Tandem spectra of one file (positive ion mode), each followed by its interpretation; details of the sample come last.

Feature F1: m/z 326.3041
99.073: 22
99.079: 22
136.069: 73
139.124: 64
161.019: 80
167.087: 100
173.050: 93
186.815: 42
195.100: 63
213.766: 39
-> Best ion formula, uncertain: C20H40NO2+. Some main peaks are unassigned, so the spectrum may be mixed. Elutes at 495 s.

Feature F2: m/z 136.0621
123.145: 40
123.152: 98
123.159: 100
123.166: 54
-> Best ion formula, uncertain: C5H6N5+. Some main peaks are unassigned, so the spectrum may be mixed. Elutes at 41 s.

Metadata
Study organism: Fungi
Acquired on: micrOTOF
Study design: Crude extracts of fungal strains isolated from the root endosphere of various plant species across Europe were profiled by UPLC-HR-ESI-MS/MS for chemotaxonomy. Each run is a different strain grown in pure culture, so there is no designed comparison between conditions.
Preparation in this study: Crude extracts of fungal pure cultures analysed by UPLC-HR-ESI-MS/MS on a micrOTOF instrument.
Run details: material: crude extract of pure culture; method: UPLC-HR-ESI-MS/MS micrOTOF; setting: root endosphere of plants, Europe
Dataset: Metabolomics-based chemotaxonomy of root endophytic fungi - UPLC-HR-ESI-MS/MS dataset
